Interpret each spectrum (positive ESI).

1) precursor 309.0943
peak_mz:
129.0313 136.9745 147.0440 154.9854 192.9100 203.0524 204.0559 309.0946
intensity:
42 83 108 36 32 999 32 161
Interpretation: No annotation. Retention time: 1.3 min.

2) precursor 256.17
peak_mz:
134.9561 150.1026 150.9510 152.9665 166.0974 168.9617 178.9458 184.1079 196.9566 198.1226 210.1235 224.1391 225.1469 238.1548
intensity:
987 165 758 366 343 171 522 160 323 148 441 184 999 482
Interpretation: Unassigned. Retention time: 1.3 min.

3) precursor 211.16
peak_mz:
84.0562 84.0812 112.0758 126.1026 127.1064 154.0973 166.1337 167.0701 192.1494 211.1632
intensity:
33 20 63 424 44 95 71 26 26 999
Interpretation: Unassigned. Retention time: 1.3 min.

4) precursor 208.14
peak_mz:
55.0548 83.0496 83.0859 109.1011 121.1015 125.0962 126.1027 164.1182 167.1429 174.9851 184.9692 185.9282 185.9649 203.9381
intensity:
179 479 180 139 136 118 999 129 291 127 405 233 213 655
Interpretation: Small ions: 109.1011 C8H13+. Retention time: 1.3 min.

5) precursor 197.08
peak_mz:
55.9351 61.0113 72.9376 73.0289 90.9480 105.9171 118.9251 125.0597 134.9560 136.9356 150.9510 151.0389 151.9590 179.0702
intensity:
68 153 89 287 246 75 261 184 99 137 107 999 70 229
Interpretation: Small ions: 125.0597 C7H9O2+, 73.0289 C3H5O2+. Retention time: 1.3 min.

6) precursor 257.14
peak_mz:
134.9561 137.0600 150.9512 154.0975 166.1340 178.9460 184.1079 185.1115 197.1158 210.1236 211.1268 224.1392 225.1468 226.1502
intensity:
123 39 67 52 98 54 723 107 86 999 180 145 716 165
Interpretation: No confident match or formula. Retention time: 1.4 min.

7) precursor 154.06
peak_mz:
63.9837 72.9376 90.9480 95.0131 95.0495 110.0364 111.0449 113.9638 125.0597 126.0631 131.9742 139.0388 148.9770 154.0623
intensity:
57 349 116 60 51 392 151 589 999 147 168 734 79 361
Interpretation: Small ions: 111.0449 C6H7O2+, 95.0131 C5H3O2+. Retention time: 1.5 min.

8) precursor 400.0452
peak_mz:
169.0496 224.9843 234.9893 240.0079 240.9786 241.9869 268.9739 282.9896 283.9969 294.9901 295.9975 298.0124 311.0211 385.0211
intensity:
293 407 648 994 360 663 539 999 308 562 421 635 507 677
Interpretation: Likely metal adduct ion. (p = 0.68). Retention time: 1.5 min.

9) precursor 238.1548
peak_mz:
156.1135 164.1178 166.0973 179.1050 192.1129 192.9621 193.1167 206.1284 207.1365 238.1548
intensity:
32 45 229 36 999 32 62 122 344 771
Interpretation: Small ions: 166.0973 C8H12N3O+. Retention time: 1.5 min.

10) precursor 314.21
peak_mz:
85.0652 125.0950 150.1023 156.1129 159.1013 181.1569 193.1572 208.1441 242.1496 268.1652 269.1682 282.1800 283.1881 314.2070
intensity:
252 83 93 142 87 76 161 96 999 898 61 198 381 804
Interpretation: Small ions: 150.1023 C8H12N3+, 85.0652 C5H9O+. Retention time: 1.5 min.

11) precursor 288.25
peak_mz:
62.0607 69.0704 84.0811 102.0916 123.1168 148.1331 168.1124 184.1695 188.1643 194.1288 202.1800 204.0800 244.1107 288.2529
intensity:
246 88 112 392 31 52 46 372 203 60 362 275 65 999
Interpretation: Small ions: 84.0811 C5H10N+, 69.0704 C5H9+, 62.0607 C2H8NO+. Commonly read as 84.0811 (lysine or pipecolate immonium), though other structures fit. Retention time: 1.5 min.

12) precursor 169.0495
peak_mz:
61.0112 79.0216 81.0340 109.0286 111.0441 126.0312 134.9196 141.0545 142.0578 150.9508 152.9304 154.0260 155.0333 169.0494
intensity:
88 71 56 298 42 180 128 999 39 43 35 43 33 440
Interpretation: Small ions: 109.0286 C6H5O2+, 81.0340 C5H5O+. Retention time: 1.6 min.

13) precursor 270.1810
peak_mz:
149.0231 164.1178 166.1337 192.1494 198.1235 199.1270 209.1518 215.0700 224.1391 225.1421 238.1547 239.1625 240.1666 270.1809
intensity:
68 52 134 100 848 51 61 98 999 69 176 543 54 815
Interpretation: Small ions: 166.1337 C9H16N3+, 164.1178 C9H14N3+. Retention time: 1.6 min.

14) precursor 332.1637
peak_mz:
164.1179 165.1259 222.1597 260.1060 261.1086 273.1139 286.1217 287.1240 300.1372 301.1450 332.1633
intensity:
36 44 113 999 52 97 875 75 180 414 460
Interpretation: Unknown. Retention time: 1.6 min.

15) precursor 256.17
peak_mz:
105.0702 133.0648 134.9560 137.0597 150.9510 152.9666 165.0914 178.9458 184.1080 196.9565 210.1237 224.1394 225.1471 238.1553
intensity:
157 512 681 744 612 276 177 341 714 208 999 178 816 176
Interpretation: Small ions: 105.0702 C8H9+. Retention time: 1.6 min.

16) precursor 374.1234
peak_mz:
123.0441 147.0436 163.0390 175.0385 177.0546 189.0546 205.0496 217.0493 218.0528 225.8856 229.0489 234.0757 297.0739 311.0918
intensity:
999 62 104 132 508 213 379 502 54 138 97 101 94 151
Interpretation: Small ions: 123.0441 C7H7O2+. Retention time: 1.7 min.

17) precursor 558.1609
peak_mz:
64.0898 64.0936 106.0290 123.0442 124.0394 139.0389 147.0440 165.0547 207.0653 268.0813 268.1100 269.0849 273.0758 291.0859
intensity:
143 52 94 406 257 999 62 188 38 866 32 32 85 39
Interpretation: Small ions: 124.0394 C6H6NO2+, 123.0442 C7H7O2+. Retention time: 1.7 min.

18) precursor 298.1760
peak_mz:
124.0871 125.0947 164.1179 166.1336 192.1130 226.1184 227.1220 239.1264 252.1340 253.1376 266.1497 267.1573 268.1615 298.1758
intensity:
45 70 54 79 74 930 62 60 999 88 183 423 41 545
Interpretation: Small ions: 166.1336 C9H16N3+, 164.1179 C9H14N3+. Retention time: 1.9 min.

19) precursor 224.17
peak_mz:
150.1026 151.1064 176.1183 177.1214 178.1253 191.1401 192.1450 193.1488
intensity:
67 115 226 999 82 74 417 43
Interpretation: Unknown. Retention time: 1.9 min.

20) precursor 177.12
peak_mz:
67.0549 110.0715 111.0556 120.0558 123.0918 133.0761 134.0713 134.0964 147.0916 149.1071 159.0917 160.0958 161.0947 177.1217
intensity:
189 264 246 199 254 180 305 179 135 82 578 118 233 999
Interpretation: Not annotated. Retention time: 1.9 min.

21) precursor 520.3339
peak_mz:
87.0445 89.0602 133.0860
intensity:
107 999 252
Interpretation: Small ions: 89.0602 C4H9O2+, 87.0445 C4H7O2+. Commonly read as 89.0602 (polyethylene glycol unit), though other structures fit. Retention time: 1.9 min.

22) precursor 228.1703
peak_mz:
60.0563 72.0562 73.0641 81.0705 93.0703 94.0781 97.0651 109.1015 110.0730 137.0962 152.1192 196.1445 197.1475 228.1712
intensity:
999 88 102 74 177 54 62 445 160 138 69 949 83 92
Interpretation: Small ions: 137.0962 C9H13O+, 109.1015 C8H13+, 97.0651 C6H9O+, 93.0703 C7H9+, 81.0705 C6H9+. Retention time: 1.9 min.

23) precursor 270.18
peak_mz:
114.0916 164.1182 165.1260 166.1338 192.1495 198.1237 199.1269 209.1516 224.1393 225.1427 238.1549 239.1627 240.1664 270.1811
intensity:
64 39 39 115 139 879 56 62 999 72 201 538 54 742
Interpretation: Small ions: 166.1338 C9H16N3+, 114.0916 C6H12NO+. Retention time: 2.0 min.

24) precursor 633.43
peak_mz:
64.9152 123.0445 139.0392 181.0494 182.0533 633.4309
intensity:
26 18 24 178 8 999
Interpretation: Small ions: 139.0392 C7H7O3+, 123.0445 C7H7O2+. Retention time: 2.0 min.

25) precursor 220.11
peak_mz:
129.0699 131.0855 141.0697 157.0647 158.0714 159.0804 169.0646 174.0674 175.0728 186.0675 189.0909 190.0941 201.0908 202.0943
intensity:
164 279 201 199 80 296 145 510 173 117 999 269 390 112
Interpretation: Small ions: 158.0714 C9H8N3+, 141.0697 C11H9+, 131.0855 C10H11+, 129.0699 C10H9+. Retention time: 2.0 min.

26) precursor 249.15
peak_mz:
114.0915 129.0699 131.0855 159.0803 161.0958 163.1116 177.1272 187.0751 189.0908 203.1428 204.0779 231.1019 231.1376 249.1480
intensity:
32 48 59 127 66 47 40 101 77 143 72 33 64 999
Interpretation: Small ions: 131.0855 C10H11+, 129.0699 C10H9+. Retention time: 2.1 min.

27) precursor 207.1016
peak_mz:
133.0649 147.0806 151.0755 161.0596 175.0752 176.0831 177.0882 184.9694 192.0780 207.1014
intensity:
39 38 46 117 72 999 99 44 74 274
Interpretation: Unknown. Retention time: 2.1 min.

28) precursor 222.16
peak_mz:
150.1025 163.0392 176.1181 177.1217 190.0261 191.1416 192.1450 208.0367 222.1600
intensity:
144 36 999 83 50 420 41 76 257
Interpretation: Small ions: 150.1025 C8H12N3+. Retention time: 2.2 min.

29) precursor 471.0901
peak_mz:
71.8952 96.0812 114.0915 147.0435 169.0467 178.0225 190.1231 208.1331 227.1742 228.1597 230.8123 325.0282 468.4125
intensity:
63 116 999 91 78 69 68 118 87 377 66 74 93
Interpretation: Small ions: 114.0915 C6H12NO+, 96.0812 C6H10N+. Retention time: 2.2 min.

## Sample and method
Source: Euphorbiaceae
Acquired on: Q-Exactive Plus
Study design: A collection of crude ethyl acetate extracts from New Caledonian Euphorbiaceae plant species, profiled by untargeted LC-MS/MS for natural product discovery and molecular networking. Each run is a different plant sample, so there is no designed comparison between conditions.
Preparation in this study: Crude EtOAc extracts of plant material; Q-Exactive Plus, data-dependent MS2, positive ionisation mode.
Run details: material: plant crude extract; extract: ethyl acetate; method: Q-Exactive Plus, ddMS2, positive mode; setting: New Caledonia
Data set: New Caledonian Euphorbiaceae part1
Repository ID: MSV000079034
